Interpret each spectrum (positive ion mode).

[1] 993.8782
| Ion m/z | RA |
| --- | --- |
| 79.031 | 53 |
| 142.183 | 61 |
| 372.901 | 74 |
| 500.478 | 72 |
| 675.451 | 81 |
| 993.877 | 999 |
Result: The ion is C63H118NaO6+. Another ion of the same compound would help confirm this.

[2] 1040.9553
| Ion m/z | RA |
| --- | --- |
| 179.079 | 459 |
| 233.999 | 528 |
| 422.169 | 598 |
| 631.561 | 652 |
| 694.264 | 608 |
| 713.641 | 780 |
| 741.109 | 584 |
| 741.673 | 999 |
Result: Tentative composition C67H126NO6+.

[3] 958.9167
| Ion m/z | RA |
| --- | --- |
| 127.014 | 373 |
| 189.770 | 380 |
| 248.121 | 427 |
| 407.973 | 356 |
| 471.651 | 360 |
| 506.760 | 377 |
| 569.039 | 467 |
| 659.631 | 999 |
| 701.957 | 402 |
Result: Likely formula C62H116O5 ([M+NH4]+, ion C62H120NO5+). Some main peaks are unassigned, so the spectrum may be mixed.

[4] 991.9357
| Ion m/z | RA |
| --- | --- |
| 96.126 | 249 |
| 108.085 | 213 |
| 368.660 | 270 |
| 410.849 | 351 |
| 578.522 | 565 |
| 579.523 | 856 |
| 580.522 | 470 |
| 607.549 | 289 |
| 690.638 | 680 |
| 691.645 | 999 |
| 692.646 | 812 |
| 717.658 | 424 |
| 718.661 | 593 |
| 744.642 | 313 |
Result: The ion is C62H123N2O6+. Another ion of the same compound would help confirm this.

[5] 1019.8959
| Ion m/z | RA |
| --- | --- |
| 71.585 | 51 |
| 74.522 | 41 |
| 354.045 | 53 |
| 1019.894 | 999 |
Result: The ion is C65H120NaO6+. Another ion of the same compound would help confirm this.

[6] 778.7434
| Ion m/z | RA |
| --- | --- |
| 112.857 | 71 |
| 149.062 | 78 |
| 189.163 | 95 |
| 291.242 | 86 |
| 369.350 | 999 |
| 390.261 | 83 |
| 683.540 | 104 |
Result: Likely the lipid CE 26:2 (C53H92O2, [M+NH4]+).
Peak assignments: m/z 369.350 C27H45+; m/z 189.163 C14H21+

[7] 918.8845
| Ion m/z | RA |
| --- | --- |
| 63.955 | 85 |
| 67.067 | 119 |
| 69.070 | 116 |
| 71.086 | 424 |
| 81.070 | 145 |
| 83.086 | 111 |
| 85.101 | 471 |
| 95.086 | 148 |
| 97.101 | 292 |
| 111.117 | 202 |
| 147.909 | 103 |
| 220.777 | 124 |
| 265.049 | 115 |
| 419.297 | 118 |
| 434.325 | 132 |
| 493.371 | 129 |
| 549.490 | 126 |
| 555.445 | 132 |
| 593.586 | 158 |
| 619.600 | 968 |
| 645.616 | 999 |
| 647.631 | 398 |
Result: Likely formula C59H112O5 ([M+NH4]+, ion C59H116NO5+).
Peak assignments: m/z 647.631 C43H83O3+; m/z 645.616 C43H81O3+; m/z 619.600 C41H79O3+; m/z 593.586 C39H77O3+; m/z 111.117 C8H15+; m/z 97.101 C7H13+; m/z 95.086 C7H11+; m/z 85.101 C6H13+; m/z 83.086 C6H11+; m/z 81.070 C6H9+; m/z 71.086 C5H11+; m/z 69.070 C5H9+

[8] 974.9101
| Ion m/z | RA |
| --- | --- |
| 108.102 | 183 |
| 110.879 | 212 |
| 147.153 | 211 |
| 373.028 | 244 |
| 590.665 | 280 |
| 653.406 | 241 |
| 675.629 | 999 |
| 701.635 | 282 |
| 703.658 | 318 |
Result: Tentative composition C62H120NO6+.

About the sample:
Organism: Homo sapiens
Acquired on: Thermo Q Exactive Orbitrap
Material: prostate cancer cells
Extract: butanol-methanol 1:1
Genotype: empty vector control
Strain: CWR22res
Sample metadata: condition: CWR22res_EV; chromatography: Reversed phase; Acquity CSH C18 (100 x 2.1mm, 1.7um)
Data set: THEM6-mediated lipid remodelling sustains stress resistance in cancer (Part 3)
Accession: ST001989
